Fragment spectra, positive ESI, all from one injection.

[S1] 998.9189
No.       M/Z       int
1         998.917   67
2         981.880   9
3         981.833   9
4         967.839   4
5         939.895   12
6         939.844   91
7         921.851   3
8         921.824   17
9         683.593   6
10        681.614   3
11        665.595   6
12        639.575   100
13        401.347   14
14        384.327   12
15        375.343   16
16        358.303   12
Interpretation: Ion formula probably C64H120NO6+. Elutes at 12.1 min.
Peak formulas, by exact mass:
998.917 C64H120NO6+ precursor
981.880 C64H117O6+ loss of NH3
939.895 C62H117NO4+•
939.844 C61H111O6+ loss of C3H9N
921.824 C61H109O5+ loss of C3H11NO
639.575 C43H75O3+
384.327 C26H42NO+

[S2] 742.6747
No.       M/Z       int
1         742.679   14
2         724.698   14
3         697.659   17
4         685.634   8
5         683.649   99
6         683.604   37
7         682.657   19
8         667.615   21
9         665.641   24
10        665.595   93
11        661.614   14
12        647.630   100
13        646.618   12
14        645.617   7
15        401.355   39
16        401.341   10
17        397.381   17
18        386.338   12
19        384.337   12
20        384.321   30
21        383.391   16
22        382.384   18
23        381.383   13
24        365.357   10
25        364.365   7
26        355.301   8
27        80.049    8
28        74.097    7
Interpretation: Losses from the precursor: C3H9N to 683.604, C2H4O2 to 682.657. By mass alone: 80.049 C5H6N+, 74.097 C4H12N+. Formula: undetermined. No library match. Elutes at 12.1 min.

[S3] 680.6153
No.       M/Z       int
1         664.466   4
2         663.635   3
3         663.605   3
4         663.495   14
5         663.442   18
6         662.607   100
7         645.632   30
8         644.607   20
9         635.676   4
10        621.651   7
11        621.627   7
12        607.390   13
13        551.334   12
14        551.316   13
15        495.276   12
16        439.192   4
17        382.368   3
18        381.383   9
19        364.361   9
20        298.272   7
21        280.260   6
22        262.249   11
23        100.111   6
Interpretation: Ion formula probably C42H82NO5+. This scan alone may not settle the call. Elutes at 12.1 min.

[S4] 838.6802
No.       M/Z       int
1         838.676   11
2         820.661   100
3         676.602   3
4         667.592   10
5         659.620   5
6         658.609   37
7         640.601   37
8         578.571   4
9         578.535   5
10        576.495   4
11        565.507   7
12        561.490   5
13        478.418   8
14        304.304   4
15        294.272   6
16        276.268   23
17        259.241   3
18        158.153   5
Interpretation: Ion formula C49H92NO9+; adduct and structure open. Estimated probability 0.97. Elutes at 12.2 min.
Peak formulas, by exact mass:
838.676 C49H92NO9+ precursor
667.592 C41H79O6+ loss of C8H13NO3
659.620 C40H83O6+ loss of C9H9NO3
561.490 C36H65O4+
276.268 C19H34N+
158.153 C9H20NO+

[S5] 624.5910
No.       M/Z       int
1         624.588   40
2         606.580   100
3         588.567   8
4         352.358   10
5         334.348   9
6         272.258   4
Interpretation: Tentatively the lipid Cer 39:1;O3 (C39H77NO4, [M+H]+). Estimated probability 0.54. Elutes at 12.2 min.
Peak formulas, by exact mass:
624.588 C39H78NO4+ precursor
606.580 C39H76NO3+ loss of H2O
352.358 C23H46NO+
334.348 C23H44N+
272.258 C16H34NO2+

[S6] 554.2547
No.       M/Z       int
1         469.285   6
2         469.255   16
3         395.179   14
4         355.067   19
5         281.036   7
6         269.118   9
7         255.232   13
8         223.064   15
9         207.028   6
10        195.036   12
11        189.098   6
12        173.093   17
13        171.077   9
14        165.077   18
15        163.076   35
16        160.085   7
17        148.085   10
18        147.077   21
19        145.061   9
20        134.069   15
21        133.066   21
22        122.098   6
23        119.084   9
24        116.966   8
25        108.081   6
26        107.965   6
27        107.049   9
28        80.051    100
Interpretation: By mass alone: 122.098 C8H12N+, 108.081 C7H10N+. Formula: undetermined. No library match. Elutes at 12.4 min.

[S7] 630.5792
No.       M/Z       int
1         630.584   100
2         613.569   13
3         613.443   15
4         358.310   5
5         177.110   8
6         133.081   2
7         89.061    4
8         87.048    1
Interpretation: Ion formula C39H77NNaO3+; adduct and structure open. Another ion of the same compound would help confirm this. Elutes at 12.4 min.

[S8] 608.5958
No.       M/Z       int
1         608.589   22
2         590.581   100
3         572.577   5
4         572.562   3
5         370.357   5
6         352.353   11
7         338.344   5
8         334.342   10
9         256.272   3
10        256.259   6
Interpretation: Ion formula probably C39H78NO3+. This scan alone may not settle the call. Elutes at 12.4 min.

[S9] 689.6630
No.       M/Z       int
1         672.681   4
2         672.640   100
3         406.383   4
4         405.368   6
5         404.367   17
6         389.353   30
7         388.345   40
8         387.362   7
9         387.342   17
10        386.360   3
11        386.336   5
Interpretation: Losses from the precursor: NH3 to 672.640. Formula candidates: C43H85N4O2+ 0.55. If C43H85N4O2+: assigned ions: 672.640 C43H82N3O2+, 404.367 C25H46N3O+, 389.353 C25H45N2O+, 387.362 C27H47O+. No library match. Elutes at 12.4 min.

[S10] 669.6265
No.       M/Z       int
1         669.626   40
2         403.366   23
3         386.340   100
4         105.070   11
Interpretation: Tentatively CCCCCCCCCCCCCCCCCC(=O)NCc1cccc(CNC(=O)CCCCCCCCCCCCCCCCC)c1 or a related isomer (C44H80N2O2, [M+H]+). Estimated probability 0.60. Elutes at 12.4 min.
Peak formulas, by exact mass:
669.626 C44H81N2O2+ precursor
386.340 C26H44NO+
105.070 C8H9+
Possible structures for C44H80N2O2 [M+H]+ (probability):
CCCCCCCCCCCCCCCCCC(=O)NCc1cccc(CNC(=O)CCCCCCCCCCCCCCCCC)c1, p=0.60
something else, p=0.40

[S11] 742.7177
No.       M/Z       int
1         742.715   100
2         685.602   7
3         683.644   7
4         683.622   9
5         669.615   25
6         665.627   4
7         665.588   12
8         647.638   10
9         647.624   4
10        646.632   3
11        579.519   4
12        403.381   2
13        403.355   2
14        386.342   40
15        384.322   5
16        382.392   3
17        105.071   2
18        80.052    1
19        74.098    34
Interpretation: Losses from the precursor: C3H9N to 683.644. By mass alone: 105.071 C8H9+. Formula: undetermined. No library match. Elutes at 12.4 min.

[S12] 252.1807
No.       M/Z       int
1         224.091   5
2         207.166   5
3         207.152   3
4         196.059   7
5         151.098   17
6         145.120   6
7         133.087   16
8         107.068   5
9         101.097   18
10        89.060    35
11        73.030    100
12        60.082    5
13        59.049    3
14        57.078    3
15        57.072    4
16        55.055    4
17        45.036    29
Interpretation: Ion formula C11H26NO5+; adduct and structure open. Another ion of the same compound would help confirm this. Some main peaks are unassigned, so the spectrum may be mixed. Elutes at 12.4 min.

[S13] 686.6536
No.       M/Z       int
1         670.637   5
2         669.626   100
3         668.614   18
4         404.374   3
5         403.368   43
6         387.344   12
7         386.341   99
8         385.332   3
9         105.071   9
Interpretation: Ion C44H84N3O2+, likely [M+NH4]+ of C44H80N2O2; structure open. Estimated probability 0.80. Elutes at 12.4 min.
Peak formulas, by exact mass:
669.626 C44H81N2O2+ loss of NH3
403.368 C26H47N2O+
386.341 C26H44NO+
105.071 C8H9+
Possible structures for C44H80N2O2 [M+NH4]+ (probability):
CCCCCCCCCCCCCCCCCC(=O)NCc1cccc(CNC(=O)CCCCCCCCCCCCCCCCC)c1, p=0.48
CCCCCCCCCCCCCCCCCC(=O)NCc1ccc(CNC(=O)CCCCCCCCCCCCCCCCC)cc1, p=0.03
something else, p=0.49

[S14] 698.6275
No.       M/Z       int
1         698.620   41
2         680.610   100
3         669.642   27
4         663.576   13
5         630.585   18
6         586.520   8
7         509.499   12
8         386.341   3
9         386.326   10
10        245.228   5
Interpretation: Ion formula probably C42H84NO6+. This scan alone may not settle the call. Elutes at 12.4 min.

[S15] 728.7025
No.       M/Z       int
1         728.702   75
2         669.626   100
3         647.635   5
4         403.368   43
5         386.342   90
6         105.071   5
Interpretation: Losses from the precursor: C3H9N to 669.626. By mass alone: 105.071 C8H9+. Formula candidates: C47H90N3O2+ 0.47. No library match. Elutes at 12.4 min.

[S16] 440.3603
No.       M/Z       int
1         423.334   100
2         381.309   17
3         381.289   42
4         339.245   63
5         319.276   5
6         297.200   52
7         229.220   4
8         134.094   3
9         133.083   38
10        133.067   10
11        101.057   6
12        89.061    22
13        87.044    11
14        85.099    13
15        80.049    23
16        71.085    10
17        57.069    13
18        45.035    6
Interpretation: Losses from the precursor: NH3 to 423.334, C3H9N to 381.289. By mass alone: 89.061 C4H9O2+, 87.044 C4H7O2+, 71.085 C5H11+, 57.069 C4H9+. Formula: undetermined. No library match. Elutes at 12.4 min.

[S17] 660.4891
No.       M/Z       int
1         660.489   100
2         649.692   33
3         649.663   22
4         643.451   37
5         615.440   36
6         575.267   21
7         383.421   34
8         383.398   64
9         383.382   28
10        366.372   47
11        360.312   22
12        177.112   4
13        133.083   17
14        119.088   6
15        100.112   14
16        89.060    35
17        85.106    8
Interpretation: Ion formula probably C32H70NO12+. This spectrum alone may not be enough to confirm it. Elutes at 12.4 min.

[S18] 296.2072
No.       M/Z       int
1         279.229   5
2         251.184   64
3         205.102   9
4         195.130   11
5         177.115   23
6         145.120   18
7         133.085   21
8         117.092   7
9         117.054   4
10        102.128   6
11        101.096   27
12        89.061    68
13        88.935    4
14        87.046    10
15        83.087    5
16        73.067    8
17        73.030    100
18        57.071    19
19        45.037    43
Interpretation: By mass alone: 117.092 C6H13O2+, 102.128 C6H16N+. Formula: undetermined. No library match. Elutes at 12.4 min.

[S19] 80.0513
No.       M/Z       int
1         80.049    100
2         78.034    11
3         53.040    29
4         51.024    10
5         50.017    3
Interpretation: Ion formula C5H6N+; adduct and structure open. Elutes at 12.5 min.

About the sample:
Source given for the study: unidentified soil organisms
Instrument: TripleTOF 5600
Method: positive mode, TripleTOF 5600
Material: soil
Dataset: Nitrogen deposition soil samples
Keywords: untargeted soil metabolomics
